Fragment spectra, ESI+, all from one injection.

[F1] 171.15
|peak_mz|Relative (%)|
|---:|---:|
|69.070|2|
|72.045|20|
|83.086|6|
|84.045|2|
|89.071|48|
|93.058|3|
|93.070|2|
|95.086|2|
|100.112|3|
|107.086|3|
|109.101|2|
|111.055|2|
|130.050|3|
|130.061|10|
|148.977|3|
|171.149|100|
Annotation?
By mass alone: 100.112 C6H14N+, 89.071 C3H9N2O+, 83.086 C6H11+, 72.045 C3H6NO+, 69.070 C5H9+. Formula: undetermined. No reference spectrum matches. It comes off at 882 s.

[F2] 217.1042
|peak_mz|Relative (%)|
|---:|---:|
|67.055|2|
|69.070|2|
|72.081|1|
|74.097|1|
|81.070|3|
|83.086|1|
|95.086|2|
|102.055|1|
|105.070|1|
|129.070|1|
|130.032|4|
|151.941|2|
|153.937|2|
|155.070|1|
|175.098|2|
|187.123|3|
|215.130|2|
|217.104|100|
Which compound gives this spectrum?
By mass alone: 129.070 C10H9+, 105.070 C8H9+, 81.070 C6H9+, 67.055 C5H7+. Formula: undetermined. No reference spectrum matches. It comes off at 884 s.

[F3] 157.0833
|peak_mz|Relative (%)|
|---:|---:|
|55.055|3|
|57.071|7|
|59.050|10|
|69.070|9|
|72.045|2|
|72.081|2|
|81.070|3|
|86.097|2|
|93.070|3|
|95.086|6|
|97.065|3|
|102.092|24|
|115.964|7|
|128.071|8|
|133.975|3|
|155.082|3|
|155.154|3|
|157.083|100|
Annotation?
By mass alone: 128.071 C6H10NO2+. Formula: undetermined. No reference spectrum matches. It comes off at 894 s.

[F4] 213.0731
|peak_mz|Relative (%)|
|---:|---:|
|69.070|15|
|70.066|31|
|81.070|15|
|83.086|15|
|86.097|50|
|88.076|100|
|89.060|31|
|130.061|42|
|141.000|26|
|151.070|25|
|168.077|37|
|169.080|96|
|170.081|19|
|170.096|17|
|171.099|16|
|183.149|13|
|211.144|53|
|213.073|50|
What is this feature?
By mass alone: 89.060 C4H9O2+, 83.086 C6H11+, 81.070 C6H9+, 69.070 C5H9+. Formula: undetermined. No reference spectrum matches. It comes off at 890 s.

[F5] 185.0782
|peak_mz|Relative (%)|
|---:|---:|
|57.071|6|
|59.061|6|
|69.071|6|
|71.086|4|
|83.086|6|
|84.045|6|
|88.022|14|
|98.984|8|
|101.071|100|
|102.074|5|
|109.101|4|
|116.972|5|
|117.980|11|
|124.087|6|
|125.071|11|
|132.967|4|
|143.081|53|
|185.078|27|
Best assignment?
By mass alone: 125.071 C6H9N2O+, 124.087 C6H10N3+, 83.086 C6H11+, 69.071 C5H9+. Formula: undetermined. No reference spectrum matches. It comes off at 891 s.

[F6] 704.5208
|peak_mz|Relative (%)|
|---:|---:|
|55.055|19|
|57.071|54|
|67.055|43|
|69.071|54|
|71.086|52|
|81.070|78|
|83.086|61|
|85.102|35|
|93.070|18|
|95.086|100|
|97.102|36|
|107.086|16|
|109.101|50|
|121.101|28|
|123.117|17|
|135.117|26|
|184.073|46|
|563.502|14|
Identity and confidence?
By mass alone: 135.117 C10H15+, 123.117 C9H15+, 121.101 C9H13+, 109.101 C8H13+, 107.086 C8H11+, 97.102 C7H13+, 95.086 C7H11+, 93.070 C7H9+, 85.102 C6H13+, 83.086 C6H11+, 81.070 C6H9+, 71.086 C5H11+, 69.071 C5H9+, 67.055 C5H7+. Formula: undetermined. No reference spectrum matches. It comes off at 886 s.

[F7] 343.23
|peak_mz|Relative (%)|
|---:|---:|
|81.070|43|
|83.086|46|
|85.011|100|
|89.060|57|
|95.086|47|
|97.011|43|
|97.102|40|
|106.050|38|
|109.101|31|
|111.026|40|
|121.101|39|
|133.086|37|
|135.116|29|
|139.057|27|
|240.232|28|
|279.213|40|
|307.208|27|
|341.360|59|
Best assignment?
By mass alone: 133.086 C6H13O3+, 121.101 C9H13+, 109.101 C8H13+, 106.050 C3H8NO3+, 97.102 C7H13+, 95.086 C7H11+, 89.060 C4H9O2+, 83.086 C6H11+, 81.070 C6H9+. Formula: undetermined. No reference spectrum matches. It comes off at 881 s.

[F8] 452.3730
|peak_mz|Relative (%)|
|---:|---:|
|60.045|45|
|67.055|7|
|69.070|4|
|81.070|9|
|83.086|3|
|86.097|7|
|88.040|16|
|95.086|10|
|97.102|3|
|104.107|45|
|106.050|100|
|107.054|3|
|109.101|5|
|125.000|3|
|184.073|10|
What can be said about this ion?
By mass alone: 109.101 C8H13+, 106.050 C3H8NO3+, 104.107 C5H14NO+, 95.086 C7H11+, 88.040 C3H6NO2+, 86.097 C5H12N+, 81.070 C6H9+, 67.055 C5H7+. Formula: undetermined. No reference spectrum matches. It comes off at 891 s.

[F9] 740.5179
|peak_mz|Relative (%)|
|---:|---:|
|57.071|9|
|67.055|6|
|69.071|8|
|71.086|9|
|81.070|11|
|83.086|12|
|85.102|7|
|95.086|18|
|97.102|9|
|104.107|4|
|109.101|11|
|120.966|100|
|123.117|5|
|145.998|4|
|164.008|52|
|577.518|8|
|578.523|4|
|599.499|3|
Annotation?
By mass alone: 109.101 C8H13+, 97.102 C7H13+, 95.086 C7H11+, 85.102 C6H13+, 83.086 C6H11+, 81.070 C6H9+, 71.086 C5H11+, 69.071 C5H9+, 67.055 C5H7+. Formula: undetermined. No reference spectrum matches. It comes off at 893 s.

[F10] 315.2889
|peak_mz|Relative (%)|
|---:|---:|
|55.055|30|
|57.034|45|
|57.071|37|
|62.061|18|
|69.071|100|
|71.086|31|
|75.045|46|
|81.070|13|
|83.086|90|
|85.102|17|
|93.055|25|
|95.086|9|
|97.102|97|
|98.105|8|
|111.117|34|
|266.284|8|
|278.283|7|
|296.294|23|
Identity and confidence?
By mass alone: 111.117 C8H15+, 97.102 C7H13+, 95.086 C7H11+, 93.055 C3H9O3+, 85.102 C6H13+, 83.086 C6H11+, 81.070 C6H9+, 75.045 C3H7O2+, 71.086 C5H11+, 69.071 C5H9+, 62.061 C2H8NO+. Formula: undetermined. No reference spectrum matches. It comes off at 891 s.

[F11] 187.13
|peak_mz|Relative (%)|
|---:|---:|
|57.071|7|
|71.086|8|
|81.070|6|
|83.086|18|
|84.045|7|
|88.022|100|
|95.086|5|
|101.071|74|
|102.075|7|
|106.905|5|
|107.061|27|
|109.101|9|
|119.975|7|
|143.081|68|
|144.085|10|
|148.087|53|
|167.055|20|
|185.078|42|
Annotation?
Formula: undetermined. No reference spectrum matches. It comes off at 888 s.

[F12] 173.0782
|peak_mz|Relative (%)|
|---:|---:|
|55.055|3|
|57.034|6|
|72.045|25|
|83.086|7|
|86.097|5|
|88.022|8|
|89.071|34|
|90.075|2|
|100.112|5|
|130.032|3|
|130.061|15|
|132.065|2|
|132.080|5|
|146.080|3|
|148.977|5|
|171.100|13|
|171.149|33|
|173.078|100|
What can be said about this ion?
Formula: undetermined. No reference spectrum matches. It comes off at 887 s.

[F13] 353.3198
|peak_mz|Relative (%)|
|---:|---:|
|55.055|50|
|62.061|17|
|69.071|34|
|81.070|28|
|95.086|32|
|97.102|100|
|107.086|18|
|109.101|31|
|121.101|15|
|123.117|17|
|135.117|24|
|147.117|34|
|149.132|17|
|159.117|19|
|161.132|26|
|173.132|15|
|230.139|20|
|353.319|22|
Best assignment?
By mass alone: 135.117 C10H15+, 123.117 C9H15+, 121.101 C9H13+, 109.101 C8H13+, 107.086 C8H11+, 97.102 C7H13+, 95.086 C7H11+, 81.070 C6H9+, 69.071 C5H9+, 62.061 C2H8NO+. Formula: undetermined. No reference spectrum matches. It comes off at 891 s.

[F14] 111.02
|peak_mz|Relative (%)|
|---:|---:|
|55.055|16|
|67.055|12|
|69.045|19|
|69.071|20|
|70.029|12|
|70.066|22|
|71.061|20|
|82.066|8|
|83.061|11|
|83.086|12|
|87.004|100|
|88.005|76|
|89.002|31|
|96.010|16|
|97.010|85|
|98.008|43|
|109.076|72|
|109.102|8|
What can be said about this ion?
Formula: undetermined. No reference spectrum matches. It comes off at 882 s.

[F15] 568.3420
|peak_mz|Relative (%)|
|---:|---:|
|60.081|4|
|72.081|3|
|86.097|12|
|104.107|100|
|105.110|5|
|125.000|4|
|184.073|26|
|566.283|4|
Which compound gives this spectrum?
By mass alone: 104.107 C5H14NO+, 86.097 C5H12N+. Formula: undetermined. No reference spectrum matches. It comes off at 885 s.

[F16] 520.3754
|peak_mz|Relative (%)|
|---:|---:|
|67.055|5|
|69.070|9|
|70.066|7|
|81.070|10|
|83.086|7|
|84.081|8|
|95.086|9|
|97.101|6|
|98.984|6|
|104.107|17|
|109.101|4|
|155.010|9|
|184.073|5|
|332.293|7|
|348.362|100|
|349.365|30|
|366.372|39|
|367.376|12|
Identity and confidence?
By mass alone: 104.107 C5H14NO+, 97.101 C7H13+, 95.086 C7H11+, 84.081 C5H10N+, 83.086 C6H11+, 81.070 C6H9+, 70.066 C4H8N+, 69.070 C5H9+, 67.055 C5H7+. Formula: undetermined. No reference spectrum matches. It comes off at 889 s.

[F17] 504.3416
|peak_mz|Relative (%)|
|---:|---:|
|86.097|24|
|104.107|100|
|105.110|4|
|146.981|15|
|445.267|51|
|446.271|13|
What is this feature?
By mass alone: 104.107 C5H14NO+, 86.097 C5H12N+. Formula: undetermined. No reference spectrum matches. It comes off at 885 s.

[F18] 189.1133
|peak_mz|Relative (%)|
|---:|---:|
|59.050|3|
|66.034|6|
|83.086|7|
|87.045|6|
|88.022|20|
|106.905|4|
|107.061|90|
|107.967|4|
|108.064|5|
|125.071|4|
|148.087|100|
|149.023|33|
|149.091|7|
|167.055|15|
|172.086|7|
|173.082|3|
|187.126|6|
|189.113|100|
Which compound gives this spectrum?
By mass alone: 107.061 C6H7N2+, 87.045 C4H7O2+, 83.086 C6H11+, 66.034 C4H4N+. Formula: undetermined. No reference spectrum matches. It comes off at 892 s.

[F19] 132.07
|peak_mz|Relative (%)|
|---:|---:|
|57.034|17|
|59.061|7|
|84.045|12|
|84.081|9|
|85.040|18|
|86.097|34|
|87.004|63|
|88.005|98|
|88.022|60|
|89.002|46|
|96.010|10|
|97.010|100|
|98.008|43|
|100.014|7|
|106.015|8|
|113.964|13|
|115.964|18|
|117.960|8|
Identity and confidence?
Formula: undetermined. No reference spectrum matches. It comes off at 893 s.

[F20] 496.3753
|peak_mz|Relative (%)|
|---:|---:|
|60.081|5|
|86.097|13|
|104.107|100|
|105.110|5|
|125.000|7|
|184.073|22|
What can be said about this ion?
By mass alone: 104.107 C5H14NO+, 86.097 C5H12N+. Formula: undetermined. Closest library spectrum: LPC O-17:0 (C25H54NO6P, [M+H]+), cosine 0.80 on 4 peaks; too weak to name it. It comes off at 890 s.

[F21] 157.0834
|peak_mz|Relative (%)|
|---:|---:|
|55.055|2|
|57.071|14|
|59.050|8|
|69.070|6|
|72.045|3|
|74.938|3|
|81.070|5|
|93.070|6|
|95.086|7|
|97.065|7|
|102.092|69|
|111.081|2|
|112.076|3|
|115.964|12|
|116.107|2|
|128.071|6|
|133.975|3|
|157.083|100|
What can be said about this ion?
By mass alone: 128.071 C6H10NO2+, 59.050 C3H7O+, 57.071 C4H9+. Formula: undetermined. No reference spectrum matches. It comes off at 882 s.

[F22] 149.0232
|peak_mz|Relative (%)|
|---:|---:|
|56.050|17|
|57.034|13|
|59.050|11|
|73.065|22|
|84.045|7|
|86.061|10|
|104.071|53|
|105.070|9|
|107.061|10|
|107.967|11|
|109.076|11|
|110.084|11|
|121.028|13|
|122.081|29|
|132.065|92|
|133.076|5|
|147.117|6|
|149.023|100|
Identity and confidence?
By mass alone: 86.061 C4H8NO+, 84.045 C4H6NO+. Formula: undetermined. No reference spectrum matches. It comes off at 889 s.

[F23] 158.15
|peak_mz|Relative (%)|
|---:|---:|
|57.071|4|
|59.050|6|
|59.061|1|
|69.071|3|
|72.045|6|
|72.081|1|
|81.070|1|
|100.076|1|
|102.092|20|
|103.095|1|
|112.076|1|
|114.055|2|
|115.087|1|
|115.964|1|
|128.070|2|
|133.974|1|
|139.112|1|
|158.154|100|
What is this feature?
Formula: undetermined. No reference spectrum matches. It comes off at 882 s.

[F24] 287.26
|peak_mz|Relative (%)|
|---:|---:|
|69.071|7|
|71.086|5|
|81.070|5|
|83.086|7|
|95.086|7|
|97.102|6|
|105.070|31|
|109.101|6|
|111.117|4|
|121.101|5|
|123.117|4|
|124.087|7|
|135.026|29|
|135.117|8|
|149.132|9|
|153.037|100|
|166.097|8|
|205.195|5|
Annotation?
By mass alone: 97.102 C7H13+, 83.086 C6H11+, 69.071 C5H9+. Formula: undetermined. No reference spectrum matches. It comes off at 883 s.

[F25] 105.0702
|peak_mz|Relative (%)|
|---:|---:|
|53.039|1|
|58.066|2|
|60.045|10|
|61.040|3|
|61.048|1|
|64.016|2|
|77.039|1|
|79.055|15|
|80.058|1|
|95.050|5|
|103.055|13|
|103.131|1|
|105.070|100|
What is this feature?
By mass alone: 103.055 C8H7+, 79.055 C6H7+. Formula: undetermined. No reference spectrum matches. It comes off at 892 s.

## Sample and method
Sample origin: Nostoc punctiforme
Acquired on: Q Exactive
Study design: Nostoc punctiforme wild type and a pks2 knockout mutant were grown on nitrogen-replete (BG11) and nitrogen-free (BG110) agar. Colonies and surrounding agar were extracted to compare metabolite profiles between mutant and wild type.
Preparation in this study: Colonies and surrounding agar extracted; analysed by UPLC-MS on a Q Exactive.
Medium: BG11 agar (with nitrogen)
Genotype: wild type
Strain: ATCC 29133 (PCC 73102)
Extract: colony and surrounding agar
Dataset: Nostoc punctiforme ATCC 29133
MassIVE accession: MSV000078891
